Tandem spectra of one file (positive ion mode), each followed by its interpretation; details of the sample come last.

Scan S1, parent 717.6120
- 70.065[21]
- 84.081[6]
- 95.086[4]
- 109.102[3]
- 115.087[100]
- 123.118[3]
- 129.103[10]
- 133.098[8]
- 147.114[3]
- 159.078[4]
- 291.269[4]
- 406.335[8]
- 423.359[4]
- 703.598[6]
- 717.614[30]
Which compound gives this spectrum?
C44H81N2O5+; most likely C44H80N2O5 as [M+H]+. No structure assigned. It comes off at 21.6 min.
Ranked candidates for C44H80N2O5 [M+H]+: CCCCCCC=CCC=CCCCCCCCC(=O)OC(C=CCCCCCCCC)CCCCCCCCC(=O)NC(CCCN)C(=O)O 45% | CCCCCCC=CCC=CCCCCCCCC(=O)OC(CCCC=CCCCCCCCC)CCCCCC(=O)NC(CCCN)C(=O)O (in silico) 3% | not listed 52%
Peaks: 70.065 = C4H8N+ | 84.081 = C5H10N+ | 95.086 = C7H11+ | 115.087 = C5H11N2O+ | 129.103 = C6H13N2O+ | 133.098 = C5H13N2O2+ | 291.269 = C20H35O+ | 703.598 = C43H79N2O5+ (CH2 lost) | 717.614 = precursor

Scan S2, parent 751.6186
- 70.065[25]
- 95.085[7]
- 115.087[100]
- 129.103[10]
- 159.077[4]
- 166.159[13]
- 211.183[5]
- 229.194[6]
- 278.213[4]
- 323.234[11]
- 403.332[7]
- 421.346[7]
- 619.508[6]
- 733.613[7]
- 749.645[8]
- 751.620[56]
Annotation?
Small ions: 166.159 C11H20N+, 115.087 C5H11N2O+, 95.085 C7H11+, 70.065 C4H8N+. Possible markers: 70.065 (proline immonium). Ranked ion formulas (unconfirmed): C44H83N2O7+ (score 0.14, explains 90%). It comes off at 22.2 min.

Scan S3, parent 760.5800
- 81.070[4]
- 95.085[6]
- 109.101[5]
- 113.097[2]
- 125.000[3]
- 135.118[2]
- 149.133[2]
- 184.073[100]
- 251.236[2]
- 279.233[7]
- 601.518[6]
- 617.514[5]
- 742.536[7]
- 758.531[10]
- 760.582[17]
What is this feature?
C42H83NO8P+; most likely C42H82NO8P as [M+H]+. No structure assigned. It comes off at 19.7 min.
Peaks: 95.085 = C7H11+ | 109.101 = C8H13+ | 184.073 = C5H15NO4P+ | 279.233 = C18H31O2+ | 601.518 = C39H69O4+ | 617.514 = C39H69O5+ | 760.582 = precursor

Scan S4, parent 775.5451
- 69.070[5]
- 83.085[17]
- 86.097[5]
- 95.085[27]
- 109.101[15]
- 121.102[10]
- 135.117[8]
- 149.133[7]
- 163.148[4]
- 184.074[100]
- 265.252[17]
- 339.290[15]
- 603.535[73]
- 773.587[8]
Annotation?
Small ions: 149.133 C11H17+, 135.117 C10H15+, 121.102 C9H13+, 109.101 C8H13+, 95.085 C7H11+, 83.085 C6H11+. It comes off at 19.0 min.

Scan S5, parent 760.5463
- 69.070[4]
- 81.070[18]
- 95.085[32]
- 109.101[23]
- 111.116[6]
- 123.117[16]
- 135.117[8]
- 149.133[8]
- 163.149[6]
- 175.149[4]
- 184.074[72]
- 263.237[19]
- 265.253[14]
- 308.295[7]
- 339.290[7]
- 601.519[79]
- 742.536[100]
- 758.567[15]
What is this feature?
Losses from the precursor: H2O to 742.536. Small ions: 163.149 C12H19+, 149.133 C11H17+, 135.117 C10H15+, 123.117 C9H15+, 111.116 C8H15+, 109.101 C8H13+, 95.085 C7H11+, 81.070 C6H9+. It comes off at 19.4 min.

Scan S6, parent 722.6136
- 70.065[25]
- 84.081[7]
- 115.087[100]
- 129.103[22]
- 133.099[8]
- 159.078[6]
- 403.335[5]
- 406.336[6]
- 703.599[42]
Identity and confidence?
C43H81N2O6+; most likely C43H80N2O6 as [M+H]+. No structure assigned. What was isolated is the M+1 isotope of that ion. It comes off at 21.9 min.

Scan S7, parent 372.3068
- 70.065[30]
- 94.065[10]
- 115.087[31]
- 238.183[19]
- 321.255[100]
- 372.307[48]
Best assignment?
Small ions: 115.087 C5H11N2O+, 94.065 C6H8N+, 70.065 C4H8N+. Possible markers: 70.065 (proline immonium). It comes off at 21.9 min.

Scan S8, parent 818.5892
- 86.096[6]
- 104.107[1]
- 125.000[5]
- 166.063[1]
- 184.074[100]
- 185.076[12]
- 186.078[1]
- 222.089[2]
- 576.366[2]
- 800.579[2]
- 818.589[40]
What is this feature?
Likely the lipid PC 36:2;O2 (C44H84NO10P, [M+H]+). It comes off at 19.5 min.
Peaks: 86.096 = C5H12N+ | 125.000 = C2H6O4P+ | 184.074 = C5H15NO4P+ | 818.589 = precursor

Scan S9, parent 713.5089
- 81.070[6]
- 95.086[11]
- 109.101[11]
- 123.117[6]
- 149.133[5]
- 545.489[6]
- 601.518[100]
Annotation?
C40H74O8P+; most likely C40H73O8P as [M+H]+. No structure assigned. It comes off at 18.9 min.
Ranked candidates for C40H73O8P [M+H]+: CCCCCC=CCC=CCCCCCCCCCC(=O)OC(COC(=O)CCCCCCCC=CCCCCCC)COP(=O)(O)OC 9% | CCCCCC=CCC=CCCCCCCCC(=O)OC(COC(=O)CCCCCCCC=CCCCCCCCC)COP(=O)(O)OC 6% | CCCCC=CCCCCCCCC(=O)OCC(COP(=O)(O)OC)OC(=O)CCCCCCCCCCCC=CCC=CCCCCC 5% | CCCCC=CCC=CCCCCCCCC(=O)OC(COC(=O)CCCCCCCC=CCCCCCCCCC)COP(=O)(O)OC 5% | not listed 75%
Peaks: 81.070 = C6H9+ | 95.086 = C7H11+ | 109.101 = C8H13+ | 123.117 = C9H15+ | 149.133 = C11H17+ | 601.518 = C39H69O4+

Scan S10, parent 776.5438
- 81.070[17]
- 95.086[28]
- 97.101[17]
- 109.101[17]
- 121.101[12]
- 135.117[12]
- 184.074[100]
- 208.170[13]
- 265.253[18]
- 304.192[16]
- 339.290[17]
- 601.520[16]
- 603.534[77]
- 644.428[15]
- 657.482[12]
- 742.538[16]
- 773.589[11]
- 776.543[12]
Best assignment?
C41H79NO10P+; most likely C41H78NO10P as [M+H]+. No structure assigned. It comes off at 19.3 min.
Peaks: 81.070 = C6H9+ | 95.086 = C7H11+ | 97.101 = C7H13+ | 109.101 = C8H13+ | 121.101 = C9H13+ | 135.117 = C10H15+ | 184.074 = C5H15NO4P+ | 208.170 = C13H22NO+ | 265.253 = C18H33O+ | 304.192 = C18H26NO3+ | 339.290 = C21H39O3+ | 601.520 = C39H69O4+ | 603.534 = C39H71O4+ | 644.428 = C34H63NO8P+ | 776.543 = precursor

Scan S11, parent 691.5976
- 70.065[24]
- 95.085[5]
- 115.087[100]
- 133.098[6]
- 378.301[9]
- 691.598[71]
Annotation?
C42H79N2O5+; most likely C42H78N2O5 as [M+H]+. No structure assigned. It comes off at 21.8 min.
Ranked candidates for C42H78N2O5 [M+H]+: CCCCCCCCC=CC(CCCCCCC(=O)NC(CCCN)C(=O)O)OC(=O)CCCCCCCC=CCCCCCCCCC 10% | CCCCCC=CCC=CCCCCCCCC(=O)OC(CCCCCCCCCC)CCCCCCCC(=O)NC(CCCN)C(=O)O 4% | not listed 86%
Peaks: 70.065 = C4H8N+ | 95.085 = C7H11+ | 115.087 = C5H11N2O+ | 133.098 = C5H13N2O2+ | 378.301 = C23H40NO3+ | 691.598 = precursor

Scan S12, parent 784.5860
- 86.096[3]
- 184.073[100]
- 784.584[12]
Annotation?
C44H83NO8P+; most likely C44H82NO8P as [M+H]+. No structure assigned. It comes off at 19.4 min.
Peaks: 184.073 = C5H15NO4P+ | 784.584 = precursor

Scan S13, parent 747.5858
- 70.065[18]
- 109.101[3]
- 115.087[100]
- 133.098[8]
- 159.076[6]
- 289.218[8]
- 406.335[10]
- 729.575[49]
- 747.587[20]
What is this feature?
Best ion formula, uncertain: C42H80N2NaO7+. This ion alone may not settle the call. It comes off at 20.8 min.
Peaks: 70.065 = C4H8N+ | 115.087 = C5H11N2O+ | 159.076 = C6H11N2O3+ | 289.218 = C19H29O2+ | 729.575 = C42H78N2NaO6+ (H2O lost) | 747.587 = precursor

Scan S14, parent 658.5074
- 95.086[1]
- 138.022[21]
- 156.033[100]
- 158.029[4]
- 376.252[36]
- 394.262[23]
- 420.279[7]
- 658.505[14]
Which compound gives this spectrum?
Ranked ion formulas (unconfirmed): C37H72NO6S+ (score 0.31, explains 94%). It comes off at 19.3 min.

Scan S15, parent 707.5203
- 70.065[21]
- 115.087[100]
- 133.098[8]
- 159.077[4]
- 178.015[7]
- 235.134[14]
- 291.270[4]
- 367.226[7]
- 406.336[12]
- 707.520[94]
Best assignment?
Best ion formula, uncertain: C40H71N2O8+. It comes off at 19.3 min.
Peaks: 70.065 = C4H8N+ | 115.087 = C5H11N2O+ | 133.098 = C5H13N2O2+ | 235.134 = C14H19O3+ | 291.270 = C20H35O+ | 707.520 = precursor

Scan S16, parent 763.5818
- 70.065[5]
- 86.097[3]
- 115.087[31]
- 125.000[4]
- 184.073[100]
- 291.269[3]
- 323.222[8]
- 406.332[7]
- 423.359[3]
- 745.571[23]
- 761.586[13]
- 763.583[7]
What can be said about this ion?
Losses from the precursor: H2O to 745.571. Small ions: 115.087 C5H11N2O+, 70.065 C4H8N+. It comes off at 19.9 min.

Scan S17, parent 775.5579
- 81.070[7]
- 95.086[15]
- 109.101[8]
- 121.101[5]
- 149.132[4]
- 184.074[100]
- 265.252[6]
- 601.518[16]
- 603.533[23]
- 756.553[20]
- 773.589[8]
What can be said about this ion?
Small ions: 95.086 C7H11+, 81.070 C6H9+. It comes off at 19.6 min.

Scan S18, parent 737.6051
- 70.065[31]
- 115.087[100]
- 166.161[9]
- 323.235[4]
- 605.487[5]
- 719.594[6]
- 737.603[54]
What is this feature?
Small ions: 115.087 C5H11N2O+, 70.065 C4H8N+. Possible markers: 70.065 (proline immonium). Ranked ion formulas (unconfirmed): C43H81N2O7+ (score 0.48, explains 88%). It comes off at 21.3 min.

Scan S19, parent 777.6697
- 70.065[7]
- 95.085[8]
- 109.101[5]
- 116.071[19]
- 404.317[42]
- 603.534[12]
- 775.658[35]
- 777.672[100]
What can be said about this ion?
Small ions: 116.071 C5H10NO2+, 109.101 C8H13+, 95.085 C7H11+, 70.065 C4H8N+. Possible markers: 70.065 (proline immonium). It comes off at 21.3 min.

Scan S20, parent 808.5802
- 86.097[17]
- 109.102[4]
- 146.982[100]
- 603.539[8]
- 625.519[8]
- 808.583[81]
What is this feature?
C44H84NNaO8P+; most likely C44H84NO8P as [M+Na]+. No structure assigned. Class: Glycerophospholipids. It comes off at 21.8 min.
Peaks: 86.097 = C5H12N+ | 109.102 = C8H13+ | 146.982 = C2H5NaO4P+ | 808.583 = precursor

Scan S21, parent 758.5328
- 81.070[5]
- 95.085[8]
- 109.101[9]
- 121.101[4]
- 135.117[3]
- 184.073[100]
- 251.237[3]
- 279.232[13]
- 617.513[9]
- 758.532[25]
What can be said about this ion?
Best ion formula, uncertain: C41H77NO9P+. It comes off at 19.7 min.
Peaks: 81.070 = C6H9+ | 95.085 = C7H11+ | 109.101 = C8H13+ | 184.073 = C5H15NO4P+ | 279.232 = C18H31O2+ | 617.513 = C39H69O5+ | 758.532 = precursor

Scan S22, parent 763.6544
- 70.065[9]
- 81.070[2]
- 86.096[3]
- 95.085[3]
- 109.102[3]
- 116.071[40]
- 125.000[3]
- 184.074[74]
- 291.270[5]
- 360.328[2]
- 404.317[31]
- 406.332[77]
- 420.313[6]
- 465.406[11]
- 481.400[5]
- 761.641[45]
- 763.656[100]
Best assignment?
Small ions: 116.071 C5H10NO2+, 70.065 C4H8N+. It comes off at 20.9 min.

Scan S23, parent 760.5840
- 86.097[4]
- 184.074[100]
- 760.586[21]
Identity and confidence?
C42H83NO8P+; most likely C42H82NO8P as [M+H]+. No structure assigned. This scan alone may not settle the call. It comes off at 21.3 min.
Peaks: 184.074 = C5H15NO4P+ | 760.586 = precursor

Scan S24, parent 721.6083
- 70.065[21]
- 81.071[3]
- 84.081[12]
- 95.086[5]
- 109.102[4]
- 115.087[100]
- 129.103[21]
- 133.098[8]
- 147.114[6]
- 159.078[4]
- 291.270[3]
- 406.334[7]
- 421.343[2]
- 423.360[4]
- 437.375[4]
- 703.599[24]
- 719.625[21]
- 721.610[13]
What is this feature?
C43H81N2O6+; most likely C43H80N2O6 as [M+H]+. No structure assigned. It comes off at 21.8 min.
Peaks: 70.065 = C4H8N+ | 84.081 = C5H10N+ | 95.086 = C7H11+ | 109.102 = C8H13+ | 115.087 = C5H11N2O+ | 129.103 = C6H13N2O+ | 133.098 = C5H13N2O2+ | 147.114 = C6H15N2O2+ | 406.334 = C25H44NO3+ | 437.375 = C26H49N2O3+ | 703.599 = C43H79N2O5+ (H2O lost) | 721.610 = precursor

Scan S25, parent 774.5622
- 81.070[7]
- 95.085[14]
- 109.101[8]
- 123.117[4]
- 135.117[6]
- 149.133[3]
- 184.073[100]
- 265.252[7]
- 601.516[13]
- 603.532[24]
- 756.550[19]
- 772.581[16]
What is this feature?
Losses from the precursor: H2O to 756.550. Small ions: 135.117 C10H15+, 109.101 C8H13+, 95.085 C7H11+, 81.070 C6H9+. It comes off at 19.6 min.

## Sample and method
Organism or sample type: Epibacterium
MS platform: impact II
Study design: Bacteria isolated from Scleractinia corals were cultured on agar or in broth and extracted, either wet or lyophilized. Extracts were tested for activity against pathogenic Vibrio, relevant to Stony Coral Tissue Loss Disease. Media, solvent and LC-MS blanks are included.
Extract: Wet
Strain: Cnat-2-28
Medium: agar
Title: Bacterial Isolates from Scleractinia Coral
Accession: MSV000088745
